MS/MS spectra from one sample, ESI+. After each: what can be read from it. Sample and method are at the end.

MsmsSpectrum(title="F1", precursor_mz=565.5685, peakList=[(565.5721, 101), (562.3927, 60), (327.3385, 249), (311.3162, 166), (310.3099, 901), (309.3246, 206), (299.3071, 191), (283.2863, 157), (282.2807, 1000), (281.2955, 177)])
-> Best ion formula, uncertain: C36H73N2O2+. This spectrum alone may not be enough to confirm it. It comes off at 634 s.

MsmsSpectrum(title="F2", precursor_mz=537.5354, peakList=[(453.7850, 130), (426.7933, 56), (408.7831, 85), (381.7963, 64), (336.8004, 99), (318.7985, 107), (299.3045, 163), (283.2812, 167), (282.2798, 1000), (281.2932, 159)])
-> [M+H]+ of C34H68N2O2; a weak lead is N-[2-(hexadecanoylamino)ethyl]hexadecanamide, CCCCCCCCCCCCCCCC(=O)NCCNC(=O)CCCCCCCCCCCCCCC or something close to it. Estimated probability 0.65. It comes off at 639 s.
Fragment ions: 282.2798 = C18H36NO+
Candidates for C34H68N2O2 [M+H]+, with the chance of each: N-[2-(hexadecanoylamino)ethyl]hexadecanamide, CCCCCCCCCCCCCCCC(=O)NCCNC(=O)CCCCCCCCCCCCCCC (0.65) | not listed (0.35)

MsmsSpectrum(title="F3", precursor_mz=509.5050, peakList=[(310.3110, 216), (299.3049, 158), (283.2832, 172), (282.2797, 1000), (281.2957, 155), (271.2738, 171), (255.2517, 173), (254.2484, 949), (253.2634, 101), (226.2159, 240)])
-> [M+H]+ of C32H64N2O2; a weak lead is N-[2-(tetradecanoylamino)ethyl]hexadecanamide, CCCCCCCCCCCCCCCC(=O)NCCNC(=O)CCCCCCCCCCCCC or something close to it. Estimated probability 0.50. It comes off at 643 s.
Fragment ions: 226.2159 = C14H28NO+ | 253.2634 = C16H33N2+ | 254.2484 = C16H32NO+ | 271.2738 = C16H35N2O+ | 281.2957 = C18H37N2+ | 282.2797 = C18H36NO+ | 299.3049 = C18H39N2O+ | 310.3110 = C20H40NO+
Candidates for C32H64N2O2 [M+H]+, with the chance of each: N-[2-(tetradecanoylamino)ethyl]hexadecanamide, CCCCCCCCCCCCCCCC(=O)NCCNC(=O)CCCCCCCCCCCCC (0.50) | not listed (0.50)

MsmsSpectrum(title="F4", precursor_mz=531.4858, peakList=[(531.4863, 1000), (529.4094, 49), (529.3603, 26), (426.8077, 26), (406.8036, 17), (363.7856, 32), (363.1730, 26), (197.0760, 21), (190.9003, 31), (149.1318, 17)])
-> The ion is C32H64N2NaO2+. Another ion of the same compound would help confirm this. It comes off at 644 s.

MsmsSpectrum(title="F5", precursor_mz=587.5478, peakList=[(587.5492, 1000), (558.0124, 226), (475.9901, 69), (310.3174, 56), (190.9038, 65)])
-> The ion is C36H72N2NaO2+. Another ion of the same compound would help confirm this. It comes off at 652 s.

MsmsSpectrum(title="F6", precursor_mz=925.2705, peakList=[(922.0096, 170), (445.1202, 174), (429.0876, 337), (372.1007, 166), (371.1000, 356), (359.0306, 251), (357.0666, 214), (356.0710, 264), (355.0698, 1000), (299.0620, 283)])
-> Unknown. It comes off at 657 s.

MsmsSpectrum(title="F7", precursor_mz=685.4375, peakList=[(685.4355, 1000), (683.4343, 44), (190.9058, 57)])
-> The ion is C42H63NaO4P+. Another ion of the same compound would help confirm this. It comes off at 676 s.

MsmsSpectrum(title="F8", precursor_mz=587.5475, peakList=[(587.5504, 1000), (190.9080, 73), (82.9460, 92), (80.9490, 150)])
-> Likely inorganic or metal-containing ion. Estimated probability 0.80. It comes off at 683 s.

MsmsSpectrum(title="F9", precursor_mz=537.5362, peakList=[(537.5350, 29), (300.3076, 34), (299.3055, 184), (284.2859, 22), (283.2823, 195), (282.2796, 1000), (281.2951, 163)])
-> [M+H]+ of C34H68N2O2; a weak lead is N-[2-(hexadecanoylamino)ethyl]hexadecanamide, CCCCCCCCCCCCCCCC(=O)NCCNC(=O)CCCCCCCCCCCCCCC or something close to it. Likely class: Fatty Acyls. Estimated probability 0.68. It comes off at 694 s.
Fragment ions: 281.2951 = C18H37N2+ | 282.2796 = C18H36NO+ | 299.3055 = C18H39N2O+ | 537.5350 = precursor
Candidates for C34H68N2O2 [M+H]+, with the chance of each: N-[2-(hexadecanoylamino)ethyl]hexadecanamide, CCCCCCCCCCCCCCCC(=O)NCCNC(=O)CCCCCCCCCCCCCCC (0.68) | not listed (0.32)

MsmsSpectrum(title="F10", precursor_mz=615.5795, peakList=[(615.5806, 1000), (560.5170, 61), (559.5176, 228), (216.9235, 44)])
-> Likely inorganic or metal-containing ion. Estimated probability 0.80. It comes off at 699 s.

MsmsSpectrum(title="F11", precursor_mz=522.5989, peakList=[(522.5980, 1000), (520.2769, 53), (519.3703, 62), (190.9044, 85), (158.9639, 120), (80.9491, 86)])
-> Likely inorganic or metal-containing ion. Estimated probability 0.65. It comes off at 699 s.

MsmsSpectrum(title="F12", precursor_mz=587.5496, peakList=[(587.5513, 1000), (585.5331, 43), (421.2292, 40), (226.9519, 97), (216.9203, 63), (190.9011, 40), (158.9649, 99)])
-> Likely inorganic or metal-containing ion. Estimated probability 0.80. It comes off at 717 s.

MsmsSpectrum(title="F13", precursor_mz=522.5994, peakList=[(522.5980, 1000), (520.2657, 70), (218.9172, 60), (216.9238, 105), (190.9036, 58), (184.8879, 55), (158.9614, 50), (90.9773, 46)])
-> Likely inorganic or metal-containing ion. Estimated probability 0.80. It comes off at 723 s.

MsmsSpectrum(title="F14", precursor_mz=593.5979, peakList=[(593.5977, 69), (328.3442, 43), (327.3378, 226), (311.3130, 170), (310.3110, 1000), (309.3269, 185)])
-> Likely CCCCCCCCCCCCCCCCCC(=O)NCCNC(=O)CCCCCCCCCCCCCCCCC or a close isomer (C38H76N2O2, [M+H]+). Estimated probability 0.75. It comes off at 724 s.
Fragment ions: 309.3269 = C20H41N2+ | 310.3110 = C20H40NO+ | 327.3378 = C20H43N2O+ | 593.5977 = precursor
Candidates for C38H76N2O2 [M+H]+, with the chance of each: CCCCCCCCCCCCCCCCCC(=O)NCCNC(=O)CCCCCCCCCCCCCCCCC (0.75) | not listed (0.25)

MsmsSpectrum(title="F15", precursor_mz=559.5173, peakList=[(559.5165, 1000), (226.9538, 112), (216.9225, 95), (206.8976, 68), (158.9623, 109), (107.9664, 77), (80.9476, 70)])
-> Likely inorganic or metal-containing ion. Estimated probability 0.80. It comes off at 726 s.

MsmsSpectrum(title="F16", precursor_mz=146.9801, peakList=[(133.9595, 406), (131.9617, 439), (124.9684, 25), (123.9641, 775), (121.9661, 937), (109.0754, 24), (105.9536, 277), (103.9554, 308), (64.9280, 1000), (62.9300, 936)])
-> Likely inorganic or metal-containing ion. Estimated probability 0.80. It comes off at 729 s.

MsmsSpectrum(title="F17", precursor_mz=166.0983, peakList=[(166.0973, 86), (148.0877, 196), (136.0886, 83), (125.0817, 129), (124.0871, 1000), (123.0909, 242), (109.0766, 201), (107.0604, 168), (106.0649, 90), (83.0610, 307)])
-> Best ion formula, uncertain: C8H12N3O+. This scan alone may not settle the call. Estimated probability 0.71. It comes off at 729 s.
Fragment ions: 83.0610 = C4H7N2+ | 106.0649 = C7H8N+ | 107.0604 = C6H7N2+ | 109.0766 = C6H9N2+ | 123.0909 = C7H11N2+ | 124.0871 = C6H10N3+ | 148.0877 = C8H10N3+ | 166.0973 = precursor

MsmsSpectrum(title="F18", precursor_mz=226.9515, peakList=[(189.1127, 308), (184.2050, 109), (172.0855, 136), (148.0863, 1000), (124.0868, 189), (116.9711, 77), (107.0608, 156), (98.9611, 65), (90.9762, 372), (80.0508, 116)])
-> Likely inorganic or metal-containing ion. This scan alone may not settle the call. Estimated probability 0.78. It comes off at 731 s.

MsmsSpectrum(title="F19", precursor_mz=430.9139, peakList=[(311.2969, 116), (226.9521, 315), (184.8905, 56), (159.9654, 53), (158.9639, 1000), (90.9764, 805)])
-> Likely salt cluster ion: C6H6O12Na7+. Estimated probability 0.84. It comes off at 731 s.

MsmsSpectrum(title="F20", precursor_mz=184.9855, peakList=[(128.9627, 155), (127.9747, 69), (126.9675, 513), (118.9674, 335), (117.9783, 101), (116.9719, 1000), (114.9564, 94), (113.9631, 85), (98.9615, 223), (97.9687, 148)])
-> Likely inorganic or metal-containing ion. Estimated probability 0.80. It comes off at 736 s.

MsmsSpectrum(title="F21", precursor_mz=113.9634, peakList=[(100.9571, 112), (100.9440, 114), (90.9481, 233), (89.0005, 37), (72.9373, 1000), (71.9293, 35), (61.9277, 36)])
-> Likely iron adduct ion: FeC2H4NO+. Estimated probability 0.97. It comes off at 738 s.

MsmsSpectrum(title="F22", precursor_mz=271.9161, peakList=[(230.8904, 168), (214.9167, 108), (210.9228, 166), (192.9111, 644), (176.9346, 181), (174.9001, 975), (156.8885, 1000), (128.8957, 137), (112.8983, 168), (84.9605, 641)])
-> Likely inorganic or metal-containing ion. Estimated probability 0.80. It comes off at 743 s.

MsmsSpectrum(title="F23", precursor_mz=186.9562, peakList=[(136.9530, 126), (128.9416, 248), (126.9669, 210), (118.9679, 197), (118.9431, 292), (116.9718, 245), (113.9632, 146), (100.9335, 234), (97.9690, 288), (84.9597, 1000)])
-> Likely inorganic or metal-containing ion. Estimated probability 0.80. It comes off at 745 s.

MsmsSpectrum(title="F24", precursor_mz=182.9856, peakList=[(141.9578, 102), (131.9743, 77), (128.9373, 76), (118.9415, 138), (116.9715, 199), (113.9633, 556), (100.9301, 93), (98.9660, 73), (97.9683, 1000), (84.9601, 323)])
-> Likely inorganic or metal-containing ion. Estimated probability 0.80. It comes off at 746 s.

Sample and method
Organism or sample type: Acinonyx jubatus
Acquired on: maXis
Sample metadata: treatment: diet transition phase 2; material: feces; method: C18 UHPLC, maXis Q-TOF, positive mode; extract: 50% methanol
Title: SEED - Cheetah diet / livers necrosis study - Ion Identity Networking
Keywords: cheetah, liver, diet, food, fecal
MassIVE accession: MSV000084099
